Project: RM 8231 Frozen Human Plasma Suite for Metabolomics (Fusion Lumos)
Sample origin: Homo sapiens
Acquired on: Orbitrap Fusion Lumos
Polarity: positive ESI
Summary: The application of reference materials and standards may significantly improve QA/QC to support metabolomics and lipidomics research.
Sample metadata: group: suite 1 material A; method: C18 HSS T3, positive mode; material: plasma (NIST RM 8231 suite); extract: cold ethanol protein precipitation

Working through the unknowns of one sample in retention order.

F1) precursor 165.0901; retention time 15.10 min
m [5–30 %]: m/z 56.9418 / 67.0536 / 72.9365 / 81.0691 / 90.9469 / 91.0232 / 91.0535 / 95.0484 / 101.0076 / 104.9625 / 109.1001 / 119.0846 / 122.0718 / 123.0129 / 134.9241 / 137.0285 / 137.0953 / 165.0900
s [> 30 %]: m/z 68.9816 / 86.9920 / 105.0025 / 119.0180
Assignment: Ion formula probably C10H13O2+. This scan alone may not settle the call. Much of the strong signal is not assigned to this ion.

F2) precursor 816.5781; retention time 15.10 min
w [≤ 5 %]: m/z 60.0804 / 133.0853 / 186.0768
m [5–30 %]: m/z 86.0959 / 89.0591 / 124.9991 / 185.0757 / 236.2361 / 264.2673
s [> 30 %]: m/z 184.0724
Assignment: Fragments with one fitting formula: 89.0591 C4H9O2+, 86.0959 C5H12N+.

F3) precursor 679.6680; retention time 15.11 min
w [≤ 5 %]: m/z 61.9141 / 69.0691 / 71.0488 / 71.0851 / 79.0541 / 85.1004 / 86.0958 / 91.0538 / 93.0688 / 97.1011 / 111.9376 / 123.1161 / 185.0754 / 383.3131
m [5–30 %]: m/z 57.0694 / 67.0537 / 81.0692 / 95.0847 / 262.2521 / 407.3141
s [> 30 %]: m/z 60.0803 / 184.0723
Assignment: Fragments with one fitting formula: 95.0847 C7H11+, 81.0692 C6H9+, 67.0537 C5H7+, 60.0803 C3H10N+, 57.0694 C4H9+.

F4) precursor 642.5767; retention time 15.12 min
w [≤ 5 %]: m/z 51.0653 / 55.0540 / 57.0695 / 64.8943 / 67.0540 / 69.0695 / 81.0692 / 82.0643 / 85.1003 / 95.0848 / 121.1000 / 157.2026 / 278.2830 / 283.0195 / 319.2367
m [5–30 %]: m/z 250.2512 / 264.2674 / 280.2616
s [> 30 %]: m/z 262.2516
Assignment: Tentative formulas, best first: C42H76NO3+ 0.30.

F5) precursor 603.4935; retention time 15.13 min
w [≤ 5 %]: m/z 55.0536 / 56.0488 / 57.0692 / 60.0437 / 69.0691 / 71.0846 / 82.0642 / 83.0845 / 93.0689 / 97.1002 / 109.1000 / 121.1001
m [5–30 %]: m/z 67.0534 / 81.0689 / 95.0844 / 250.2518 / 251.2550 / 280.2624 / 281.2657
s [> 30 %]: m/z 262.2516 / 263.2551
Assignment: Ion formula C36H68NaO5+; adduct and structure open. Much of the strong signal is not assigned to this ion.

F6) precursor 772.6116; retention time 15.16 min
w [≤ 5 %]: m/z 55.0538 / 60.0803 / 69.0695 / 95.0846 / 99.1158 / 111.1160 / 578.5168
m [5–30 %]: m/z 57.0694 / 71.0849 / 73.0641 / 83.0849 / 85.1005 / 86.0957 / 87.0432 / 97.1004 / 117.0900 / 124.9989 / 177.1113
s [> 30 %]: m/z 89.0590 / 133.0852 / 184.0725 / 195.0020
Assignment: Fragments with one fitting formula: 133.0852 C6H13O3+, 117.0900 C6H13O2+, 97.1004 C7H13+, 89.0590 C4H9O2+, 87.0432 C4H7O2+, 86.0957 C5H12N+, 85.1005 C6H13+, 83.0849 C6H11+, 73.0641 C4H9O+, 71.0849 C5H11+, 57.0694 C4H9+. Possible markers: 133.0852 (polyethylene glycol unit), 89.0590 (polyethylene glycol unit).

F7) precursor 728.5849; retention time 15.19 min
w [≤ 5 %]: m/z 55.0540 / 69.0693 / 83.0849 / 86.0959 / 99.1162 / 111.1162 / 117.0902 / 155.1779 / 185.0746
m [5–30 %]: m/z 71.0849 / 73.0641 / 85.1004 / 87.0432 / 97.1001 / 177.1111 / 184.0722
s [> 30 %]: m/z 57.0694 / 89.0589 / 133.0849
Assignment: [M+NH4]+ of C38H78O11; a weak lead is CCCCCCCCCCCCCCCCCCOCCOCCOCCOCCOCCOCCOCCOCCOCCOCCO or something close to it. Class: Organooxygen compounds.
Possible structures for C38H78O11 [M+NH4]+ (probability): CCCCCCCCCCCCCCCCCCOCCOCCOCCOCCOCCOCCOCCOCCOCCOCCO (69%); something else (31%)
Peak assignments: 57.0694 C4H9+; 69.0693 C5H9+; 71.0849 C5H11+; 73.0641 C4H9O+; 83.0849 C6H11+; 85.1004 C6H13+; 87.0432 C4H7O2+; 97.1001 C7H13+; 184.0722 C9H12O4+•

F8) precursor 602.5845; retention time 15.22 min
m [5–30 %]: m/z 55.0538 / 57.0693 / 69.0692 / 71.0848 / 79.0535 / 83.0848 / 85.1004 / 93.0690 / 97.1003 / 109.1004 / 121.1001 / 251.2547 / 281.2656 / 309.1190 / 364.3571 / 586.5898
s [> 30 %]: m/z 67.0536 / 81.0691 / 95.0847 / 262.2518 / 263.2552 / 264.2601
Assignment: Ion formula C40H76NO2+; adduct and structure open. This scan alone may not settle the call.
Peak assignments: 55.0538 C4H7+; 57.0693 C4H9+; 67.0536 C5H7+; 69.0692 C5H9+; 71.0848 C5H11+; 79.0535 C6H7+; 81.0691 C6H9+; 83.0848 C6H11+; 85.1004 C6H13+; 93.0690 C7H9+; 95.0847 C7H11+; 97.1003 C7H13+; 109.1004 C8H13+; 121.1001 C9H13+; 262.2518 C18H32N+

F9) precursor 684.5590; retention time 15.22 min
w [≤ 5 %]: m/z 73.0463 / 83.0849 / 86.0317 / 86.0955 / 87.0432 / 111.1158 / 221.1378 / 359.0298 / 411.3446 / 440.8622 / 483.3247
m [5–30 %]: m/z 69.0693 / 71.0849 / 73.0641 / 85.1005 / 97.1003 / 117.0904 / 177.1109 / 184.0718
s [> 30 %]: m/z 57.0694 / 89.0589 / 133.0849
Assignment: [M+NH4]+ of C36H74O10; a weak lead is CCCCCCCCCCCCCCCCCCOCCOCCOCCOCCOCCOCCOCCOCCOCCO or something close to it. Class: Organooxygen compounds.
Possible structures for C36H74O10 [M+NH4]+ (probability): CCCCCCCCCCCCCCCCCCOCCOCCOCCOCCOCCOCCOCCOCCOCCO (54%); something else (46%)
Peak assignments: 57.0694 C4H9+; 69.0693 C5H9+; 71.0849 C5H11+; 73.0641 C4H9O+; 83.0849 C6H11+; 85.1005 C6H13+; 87.0432 C4H7O2+; 97.1003 C7H13+; 111.1158 C8H15+; 117.0904 C6H13O2+

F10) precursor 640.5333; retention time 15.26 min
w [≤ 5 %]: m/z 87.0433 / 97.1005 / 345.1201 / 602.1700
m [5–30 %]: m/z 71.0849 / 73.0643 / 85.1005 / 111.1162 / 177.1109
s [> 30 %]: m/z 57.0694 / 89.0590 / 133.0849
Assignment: [M+NH4]+ of C34H70O9; a weak lead is CCCCCCCCCCCCCCCCCCOCCOCCOCCOCCOCCOCCOCCOCCO or something close to it.
Possible structures for C34H70O9 [M+NH4]+ (probability): CCCCCCCCCCCCCCCCCCOCCOCCOCCOCCOCCOCCOCCOCCO (62%); something else (38%)
Peak assignments: 57.0694 C4H9+; 71.0849 C5H11+; 73.0643 C4H9O+; 85.1005 C6H13+; 87.0433 C4H7O2+; 97.1005 C7H13+; 111.1162 C8H15+

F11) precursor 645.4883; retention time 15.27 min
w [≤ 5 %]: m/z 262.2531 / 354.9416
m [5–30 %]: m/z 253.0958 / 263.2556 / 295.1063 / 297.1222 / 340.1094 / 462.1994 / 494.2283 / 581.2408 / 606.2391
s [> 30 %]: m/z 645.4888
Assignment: Ion formula C34H70NaO9+; adduct and structure open. This ion alone may not settle the call.

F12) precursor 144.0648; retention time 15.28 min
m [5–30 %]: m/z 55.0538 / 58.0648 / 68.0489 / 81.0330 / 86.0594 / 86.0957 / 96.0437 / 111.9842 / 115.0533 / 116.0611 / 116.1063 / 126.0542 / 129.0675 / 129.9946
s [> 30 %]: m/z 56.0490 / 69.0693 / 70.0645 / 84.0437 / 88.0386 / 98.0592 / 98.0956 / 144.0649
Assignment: Precursor loses H2O to 126.0542, CH2O2 to 98.0592, C2H4O2 to 84.0437, C2H2O3 to 70.0645. Fragments with one fitting formula: 126.0542 C6H8NO2+, 98.0592 C5H8NO+, 96.0437 C5H6NO+, 88.0386 C3H6NO2+, 86.0594 C4H8NO+, 84.0437 C4H6NO+, 81.0330 C5H5O+, 70.0645 C4H8N+, 69.0693 C5H9+, 68.0489 C4H6N+, 58.0648 C3H8N+, 56.0490 C3H6N+, 55.0538 C4H7+. Possible markers: 84.0437 (glutamate or glutamine fragment), 70.0645 (proline immonium).

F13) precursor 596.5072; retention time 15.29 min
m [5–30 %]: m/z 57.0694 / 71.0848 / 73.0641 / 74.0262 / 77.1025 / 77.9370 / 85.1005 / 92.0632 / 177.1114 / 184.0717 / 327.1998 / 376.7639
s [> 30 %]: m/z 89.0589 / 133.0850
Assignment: C32H70NO8+; most likely C32H66O8 as [M+NH4]+. No structure assigned. Class: Organooxygen compounds.
Possible structures for C32H66O8 [M+NH4]+ (probability): CCCCCCCCCCCCCCCCCCOCCOCCOCCOCCOCCOCCOCCO (49%); something else (51%)
Peak assignments: 57.0694 C4H9+; 71.0848 C5H11+; 73.0641 C4H9O+; 85.1005 C6H13+; 327.1998 C14H31O8+

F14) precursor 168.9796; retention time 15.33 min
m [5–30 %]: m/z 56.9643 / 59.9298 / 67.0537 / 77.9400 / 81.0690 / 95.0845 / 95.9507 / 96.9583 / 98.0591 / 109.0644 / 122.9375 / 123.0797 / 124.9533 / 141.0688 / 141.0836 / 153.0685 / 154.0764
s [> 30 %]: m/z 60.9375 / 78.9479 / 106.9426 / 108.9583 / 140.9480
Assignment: Reads as inorganic or metal-containing ion.

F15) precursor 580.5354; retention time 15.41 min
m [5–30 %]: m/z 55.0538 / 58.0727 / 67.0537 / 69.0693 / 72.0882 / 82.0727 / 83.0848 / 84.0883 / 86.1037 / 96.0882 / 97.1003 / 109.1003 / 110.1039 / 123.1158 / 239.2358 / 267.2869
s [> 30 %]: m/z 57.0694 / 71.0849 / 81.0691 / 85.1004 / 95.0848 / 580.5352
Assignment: Fragments with one fitting formula: 123.1158 C9H15+, 109.1003 C8H13+, 97.1003 C7H13+, 95.0848 C7H11+, 85.1004 C6H13+, 83.0848 C6H11+, 81.0691 C6H9+, 71.0849 C5H11+, 69.0693 C5H9+, 67.0537 C5H7+, 57.0694 C4H9+, 55.0538 C4H7+.

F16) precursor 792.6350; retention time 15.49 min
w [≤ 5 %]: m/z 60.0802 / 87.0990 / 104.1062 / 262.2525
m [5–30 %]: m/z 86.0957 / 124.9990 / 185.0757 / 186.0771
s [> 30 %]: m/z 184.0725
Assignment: Ion formula C44H89NO8P+; adduct and structure open. Class: Glycerophospholipids. The selected precursor is its M+2 isotope peak.

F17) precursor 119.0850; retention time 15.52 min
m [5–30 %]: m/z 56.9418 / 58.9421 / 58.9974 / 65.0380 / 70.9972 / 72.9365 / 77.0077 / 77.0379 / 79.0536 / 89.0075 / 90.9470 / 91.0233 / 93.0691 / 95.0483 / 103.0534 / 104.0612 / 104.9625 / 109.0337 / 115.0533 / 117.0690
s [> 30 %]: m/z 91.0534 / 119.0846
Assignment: Ion formula probably C9H11+.
Peak assignments: 65.0380 C5H5+ loss of C4H6; 77.0379 C6H5+ loss of C3H6; 79.0536 C6H7+ loss of C3H4; 91.0534 C7H7+ loss of C2H4; 93.0691 C7H9+ loss of C2H2; 103.0534 C8H7+ loss of CH4; 104.0612 C8H8+•; 119.0846 precursor

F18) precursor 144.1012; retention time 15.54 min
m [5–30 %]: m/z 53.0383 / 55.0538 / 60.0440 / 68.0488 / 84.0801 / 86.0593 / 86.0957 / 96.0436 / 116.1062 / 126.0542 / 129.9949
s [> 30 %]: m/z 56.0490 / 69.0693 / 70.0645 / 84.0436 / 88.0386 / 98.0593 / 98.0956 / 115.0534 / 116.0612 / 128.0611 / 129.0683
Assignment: Ion formula C7H14NO2+; adduct and structure open. May be an in-source fragment.
Peak assignments: 53.0383 C4H5+ loss of C3H9NO2; 55.0538 C4H7+ loss of C3H7NO2; 56.0490 C3H6N+ loss of C4H8O2; 60.0440 C2H6NO+ loss of C5H8O; 68.0488 C4H6N+ loss of C3H8O2; 69.0693 C5H9+ loss of C2H5NO2; 70.0645 C4H8N+ loss of C3H6O2; 84.0436 C4H6NO+ loss of C3H8O; 84.0801 C5H10N+ loss of C2H4O2; 86.0593 C4H8NO+ loss of C3H6O; 86.0957 C5H12N+ loss of C2H2O2; 88.0386 C3H6NO2+ loss of C4H8; 96.0436 C5H6NO+ loss of C2H8O; 98.0593 C5H8NO+ loss of C2H6O; 98.0956 C6H12N+ loss of CH2O2; 116.1062 C6H14NO+ loss of CO

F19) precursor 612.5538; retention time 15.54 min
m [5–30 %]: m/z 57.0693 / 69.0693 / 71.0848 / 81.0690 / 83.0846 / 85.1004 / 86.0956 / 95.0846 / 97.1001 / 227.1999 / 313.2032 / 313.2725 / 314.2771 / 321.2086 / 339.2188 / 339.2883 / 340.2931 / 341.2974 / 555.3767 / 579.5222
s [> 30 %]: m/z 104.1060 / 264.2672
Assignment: Ion formula probably C37H74NO5+. Class: Glycerolipids.
Peak assignments: 57.0693 C4H9+; 69.0693 C5H9+; 71.0848 C5H11+; 81.0690 C6H9+; 83.0846 C6H11+; 85.1004 C6H13+; 95.0846 C7H11+; 97.1001 C7H13+; 264.2672 C18H34N+; 313.2725 C19H37O3+

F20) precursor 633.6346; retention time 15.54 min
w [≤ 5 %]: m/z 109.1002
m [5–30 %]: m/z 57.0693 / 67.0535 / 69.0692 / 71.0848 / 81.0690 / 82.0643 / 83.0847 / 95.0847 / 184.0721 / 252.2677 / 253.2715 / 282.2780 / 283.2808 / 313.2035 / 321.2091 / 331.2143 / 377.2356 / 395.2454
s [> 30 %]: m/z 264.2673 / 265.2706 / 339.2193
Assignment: Fragments with one fitting formula: 95.0847 C7H11+, 83.0847 C6H11+, 82.0643 C5H8N+, 81.0690 C6H9+, 71.0848 C5H11+, 69.0692 C5H9+, 67.0535 C5H7+, 57.0693 C4H9+.

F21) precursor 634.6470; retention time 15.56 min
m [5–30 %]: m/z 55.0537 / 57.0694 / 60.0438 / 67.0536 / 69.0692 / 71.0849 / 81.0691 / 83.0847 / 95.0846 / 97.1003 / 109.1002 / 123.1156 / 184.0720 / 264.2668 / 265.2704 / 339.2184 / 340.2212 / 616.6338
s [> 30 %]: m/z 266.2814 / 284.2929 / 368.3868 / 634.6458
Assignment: Ion formula probably C42H84NO2+.
Peak assignments: 55.0537 C4H7+; 57.0694 C4H9+; 60.0438 C2H6NO+; 67.0536 C5H7+; 69.0692 C5H9+; 71.0849 C5H11+; 81.0691 C6H9+; 83.0847 C6H11+; 95.0846 C7H11+; 97.1003 C7H13+; 109.1002 C8H13+; 123.1156 C9H15+; 264.2668 C18H34N+; 266.2814 C18H36N+; 284.2929 C18H38NO+; 368.3868 C24H50NO+; 616.6338 C42H82NO+ loss of H2O; 634.6458 precursor

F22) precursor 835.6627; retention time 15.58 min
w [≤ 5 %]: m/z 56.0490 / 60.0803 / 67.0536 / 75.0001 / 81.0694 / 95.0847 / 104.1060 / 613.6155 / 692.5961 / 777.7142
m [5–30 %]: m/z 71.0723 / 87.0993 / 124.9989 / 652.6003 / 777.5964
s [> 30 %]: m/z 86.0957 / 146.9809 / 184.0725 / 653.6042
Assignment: Ion formula probably C47H93N2NaO6P+.
Peak assignments: 86.0957 C5H12N+; 146.9809 C2H5NaO4P+
